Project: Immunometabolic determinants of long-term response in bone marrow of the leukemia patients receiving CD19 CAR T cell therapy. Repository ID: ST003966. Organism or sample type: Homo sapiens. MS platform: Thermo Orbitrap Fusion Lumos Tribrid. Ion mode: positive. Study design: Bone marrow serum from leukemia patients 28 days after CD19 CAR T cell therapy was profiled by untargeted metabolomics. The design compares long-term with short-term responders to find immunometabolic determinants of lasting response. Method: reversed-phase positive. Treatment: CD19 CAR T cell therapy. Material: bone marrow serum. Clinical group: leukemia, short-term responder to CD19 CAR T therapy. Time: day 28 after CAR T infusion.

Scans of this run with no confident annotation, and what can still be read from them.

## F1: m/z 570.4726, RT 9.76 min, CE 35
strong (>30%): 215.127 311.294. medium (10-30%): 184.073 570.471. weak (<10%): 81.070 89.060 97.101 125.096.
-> Ion formula probably C33H64NO6+. This spectrum alone may not be enough to confirm it. Estimated probability 0.74.
Assigned peaks: 570.471: precursor; 311.294: C20H39O2+; 215.127: C11H19O4+; 184.073: C9H12O4+•; 125.096: C8H13O+; 97.101: C7H13+; 81.070: C6H9+
Candidates for C33H60O6 [M+NH4]+, with the chance of each: tris(2-ethylhexyl) cyclohexane-1,2,4-tricarboxylate, CCCCC(CC)COC(=O)C1CCC(C(=O)OCC(CC)CCCC)C(C(=O)OCC(CC)CCCC)C1 (0.12); tris(2-ethylhexyl) cyclohexane-1,2,3-tricarboxylate, CCCCC(CC)COC(=O)C1CCCC(C(=O)OCC(CC)CCCC)C1C(=O)OCC(CC)CCCC (0.03); tris(2-ethylhexyl) cyclohexane-1,3,5-tricarboxylate, CCCCC(CC)COC(=O)C1CC(C(=O)OCC(CC)CCCC)CC(C(=O)OCC(CC)CCCC)C1 (0.03); tris(6-methylheptyl) cyclohexane-1,2,4-tricarboxylate, CC(C)CCCCCOC(=O)C1CCC(C(=O)OCCCCCC(C)C)C(C(=O)OCCCCCC(C)C)C1 (0.03); trioctyl cyclohexane-1,2,4-tricarboxylate, CCCCCCCCOC(=O)C1CCC(C(=O)OCCCCCCCC)C(C(=O)OCCCCCCCC)C1 (0.03); none of these (0.76)

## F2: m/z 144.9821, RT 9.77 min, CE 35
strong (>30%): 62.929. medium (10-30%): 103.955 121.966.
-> Likely inorganic or metal-containing ion. Estimated probability 0.80. The spectrum may be mixed.

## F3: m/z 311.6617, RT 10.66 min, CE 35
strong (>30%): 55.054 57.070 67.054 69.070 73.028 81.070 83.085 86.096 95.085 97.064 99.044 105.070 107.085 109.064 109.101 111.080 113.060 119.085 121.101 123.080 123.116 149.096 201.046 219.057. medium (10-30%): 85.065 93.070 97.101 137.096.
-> Likely multiply charged ion. This ion alone may not settle the call. Estimated probability 0.90. The spectrum may be mixed.

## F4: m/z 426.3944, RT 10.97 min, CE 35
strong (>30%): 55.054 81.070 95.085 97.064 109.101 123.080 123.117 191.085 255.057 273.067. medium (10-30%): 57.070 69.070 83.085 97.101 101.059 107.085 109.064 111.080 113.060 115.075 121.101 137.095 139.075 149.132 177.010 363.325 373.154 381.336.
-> Precursor loses C2H7N to 381.336. By mass alone: 149.132 C11H17+, 137.095 C9H13O+, 123.117 C9H15+, 123.080 C8H11O+, 121.101 C9H13+, 115.075 C6H11O2+, 113.060 C6H9O2+, 111.080 C7H11O+, 109.101 C8H13+, 109.064 C7H9O+, 107.085 C8H11+, 101.059 C5H9O2+, 97.101 C7H13+, 97.064 C6H9O+, 95.085 C7H11+, 83.085 C6H11+, 81.070 C6H9+, 69.070 C5H9+, 57.070 C4H9+, 55.054 C4H7+. No formula scored well. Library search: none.

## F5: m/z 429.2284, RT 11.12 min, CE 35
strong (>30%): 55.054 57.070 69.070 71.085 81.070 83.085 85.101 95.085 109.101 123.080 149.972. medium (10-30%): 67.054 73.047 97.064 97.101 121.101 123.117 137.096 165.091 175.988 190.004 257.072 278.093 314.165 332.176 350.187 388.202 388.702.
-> Formula candidates: C26H29N4O2+ (78% of fragment height). Top candidate: [M+H]+ of C26H28N4O2. If C26H29N4O2+: peaks explained: 314.165 C21H20N3+, 165.091 C10H13O2+, 137.096 C9H13O+, 123.117 C9H15+, 123.080 C8H11O+, 121.101 C9H13+, 109.101 C8H13+, 97.101 C7H13+, 97.064 C6H9O+, 95.085 C7H11+, 85.101 C6H13+, 83.085 C6H11+, 81.070 C6H9+, 71.085 C5H11+, 69.070 C5H9+, 67.054 C5H7+, 57.070 C4H9+, 55.054 C4H7+. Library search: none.

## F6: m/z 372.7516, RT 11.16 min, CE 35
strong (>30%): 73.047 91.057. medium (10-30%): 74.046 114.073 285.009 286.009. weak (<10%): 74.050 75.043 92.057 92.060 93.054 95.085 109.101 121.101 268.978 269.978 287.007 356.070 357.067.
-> By mass alone: 93.054 C3H9O3+, 75.043 C3H7O2+. No formula scored well. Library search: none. The spectrum may be mixed.

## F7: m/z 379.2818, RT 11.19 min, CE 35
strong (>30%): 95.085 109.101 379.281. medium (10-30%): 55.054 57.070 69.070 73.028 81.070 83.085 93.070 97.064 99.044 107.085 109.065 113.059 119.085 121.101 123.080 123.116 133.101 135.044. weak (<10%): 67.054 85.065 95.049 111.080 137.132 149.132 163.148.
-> C21H40NaO4+; most likely C21H40O4 as [M+Na]+. No structure assigned. Estimated probability 0.80.
Assigned peaks: 379.281: precursor; 163.148: C12H19+; 149.132: C11H17+; 137.132: C10H17+; 133.101: C10H13+; 123.116: C9H15+; 123.080: C8H11O+; 121.101: C9H13+; 119.085: C9H11+; 113.059: C6H9O2+; 111.080: C7H11O+; 109.101: C8H13+; 109.065: C7H9O+; 107.085: C8H11+; 99.044: C5H7O2+; 97.064: C6H9O+; 95.085: C7H11+; 95.049: C6H7O+; 93.070: C7H9+; 85.065: C5H9O+; 83.085: C6H11+; 81.070: C6H9+; 73.028: C3H5O2+; 69.070: C5H9+; 67.054: C5H7+; 57.070: C4H9+; 55.054: C4H7+

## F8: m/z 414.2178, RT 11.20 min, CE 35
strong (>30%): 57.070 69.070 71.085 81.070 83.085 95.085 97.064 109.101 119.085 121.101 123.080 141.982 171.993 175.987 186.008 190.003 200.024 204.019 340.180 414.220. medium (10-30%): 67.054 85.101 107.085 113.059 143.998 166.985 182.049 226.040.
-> By mass alone: 123.080 C8H11O+, 121.101 C9H13+, 119.085 C9H11+, 113.059 C6H9O2+, 109.101 C8H13+, 107.085 C8H11+, 97.064 C6H9O+, 95.085 C7H11+, 85.101 C6H13+, 83.085 C6H11+, 81.070 C6H9+, 71.085 C5H11+, 69.070 C5H9+, 67.054 C5H7+, 57.070 C4H9+. No formula scored well. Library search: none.

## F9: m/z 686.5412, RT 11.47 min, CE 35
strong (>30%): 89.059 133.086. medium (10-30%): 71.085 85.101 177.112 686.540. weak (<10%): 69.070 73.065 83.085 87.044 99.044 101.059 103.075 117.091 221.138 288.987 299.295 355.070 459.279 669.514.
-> [M+NH4]+ of C35H72O11; a weak lead is CCCCCCCCCCCCCCCOCCOCCOCCOCCOCCOCCOCCOCCOCCOCCO or something close to it. Class: Organooxygen compounds. Estimated probability 0.52.
Assigned peaks: 686.540: precursor; 669.514: C35H73O11+ loss of NH3; 459.279: C20H43O11+; 221.138: C10H21O5+; 177.112: C8H17O4+; 133.086: C6H13O3+; 117.091: C6H13O2+; 103.075: C5H11O2+; 101.059: C5H9O2+; 99.044: C5H7O2+; 89.059: C4H9O2+; 87.044: C4H7O2+; 85.101: C6H13+; 83.085: C6H11+; 73.065: C4H9O+; 71.085: C5H11+; 69.070: C5H9+
Candidates for C35H72O11 [M+NH4]+, with the chance of each: CCCCCCCCCCCCCCCOCCOCCOCCOCCOCCOCCOCCOCCOCCOCCO (0.40); none of these (0.60)

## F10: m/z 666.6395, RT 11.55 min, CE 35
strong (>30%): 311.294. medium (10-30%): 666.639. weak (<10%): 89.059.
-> Ion formula probably C42H84NO4+. Estimated probability 0.83.
Assigned peaks: 666.639: precursor; 311.294: C20H39O2+

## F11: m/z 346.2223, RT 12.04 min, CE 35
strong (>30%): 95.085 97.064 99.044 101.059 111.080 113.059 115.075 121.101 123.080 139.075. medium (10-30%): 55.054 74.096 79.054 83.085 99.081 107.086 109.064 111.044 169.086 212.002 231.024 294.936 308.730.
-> Ion formula probably C17H32NO6+. Estimated probability 0.89.
Assigned peaks: 169.086: C9H13O3+; 139.075: C8H11O2+; 123.080: C8H11O+; 121.101: C9H13+; 115.075: C6H11O2+; 113.059: C6H9O2+; 111.080: C7H11O+; 111.044: C6H7O2+; 109.064: C7H9O+; 107.086: C8H11+; 101.059: C5H9O2+; 99.081: C6H11O+; 99.044: C5H7O2+; 97.064: C6H9O+; 95.085: C7H11+; 83.085: C6H11+; 79.054: C6H7+; 55.054: C4H7+

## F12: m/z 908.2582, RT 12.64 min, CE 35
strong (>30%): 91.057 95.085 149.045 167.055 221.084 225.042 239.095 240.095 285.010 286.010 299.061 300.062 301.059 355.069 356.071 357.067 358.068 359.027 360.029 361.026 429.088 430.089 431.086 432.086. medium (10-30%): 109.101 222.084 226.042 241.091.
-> By mass alone: 109.101 C8H13+, 95.085 C7H11+. No formula scored well. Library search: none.

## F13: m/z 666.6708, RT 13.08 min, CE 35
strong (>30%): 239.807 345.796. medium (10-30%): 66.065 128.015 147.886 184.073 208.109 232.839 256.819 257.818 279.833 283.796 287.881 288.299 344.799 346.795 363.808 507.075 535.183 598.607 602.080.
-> Likely inorganic or metal-containing ion. Estimated probability 0.65.

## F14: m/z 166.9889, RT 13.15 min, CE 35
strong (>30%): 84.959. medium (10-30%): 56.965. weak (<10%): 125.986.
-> Likely inorganic or metal-containing ion. Estimated probability 0.80. The spectrum may be mixed.

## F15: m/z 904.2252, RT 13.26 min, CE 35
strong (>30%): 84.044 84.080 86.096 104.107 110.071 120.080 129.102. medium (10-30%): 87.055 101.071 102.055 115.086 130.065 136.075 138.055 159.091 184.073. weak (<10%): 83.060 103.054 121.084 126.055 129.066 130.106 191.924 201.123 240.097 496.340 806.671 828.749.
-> By mass alone: 159.091 C10H11N2+, 138.055 C7H8NO2+, 136.075 C8H10NO+, 130.065 C9H8N+, 129.102 C6H13N2O+, 129.066 C5H9N2O2+, 126.055 C6H8NO2+, 120.080 C8H10N+, 115.086 C5H11N2O+, 110.071 C5H8N3+, 104.107 C5H14NO+, 103.054 C8H7+, 102.055 C4H8NO2+, 101.071 C4H9N2O+, 87.055 C3H7N2O+, 86.096 C5H12N+, 84.080 C5H10N+, 84.044 C4H6NO+, 83.060 C4H7N2+. No formula scored well. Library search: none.

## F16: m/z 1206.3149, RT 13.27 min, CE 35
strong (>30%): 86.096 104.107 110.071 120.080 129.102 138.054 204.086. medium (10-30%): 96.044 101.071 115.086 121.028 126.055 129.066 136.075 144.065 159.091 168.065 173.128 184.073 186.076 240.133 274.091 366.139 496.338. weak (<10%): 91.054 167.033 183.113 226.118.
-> By mass alone: 173.128 C8H17N2O2+, 168.065 C8H10NO3+, 159.091 C10H11N2+, 144.065 C6H10NO3+, 138.054 C7H8NO2+, 136.075 C8H10NO+, 129.102 C6H13N2O+, 129.066 C5H9N2O2+, 126.055 C6H8NO2+, 120.080 C8H10N+, 115.086 C5H11N2O+, 110.071 C5H8N3+, 104.107 C5H14NO+, 101.071 C4H9N2O+, 96.044 C5H6NO+, 91.054 C7H7+, 86.096 C5H12N+. No formula scored well. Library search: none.

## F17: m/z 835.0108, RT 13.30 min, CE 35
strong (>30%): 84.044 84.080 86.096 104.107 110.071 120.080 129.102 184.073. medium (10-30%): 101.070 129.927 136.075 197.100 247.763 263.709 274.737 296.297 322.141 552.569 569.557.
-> By mass alone: 136.075 C8H10NO+, 129.102 C6H13N2O+, 120.080 C8H10N+, 110.071 C5H8N3+, 104.107 C5H14NO+, 101.070 C4H9N2O+, 86.096 C5H12N+, 84.080 C5H10N+, 84.044 C4H6NO+. No formula scored well. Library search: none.
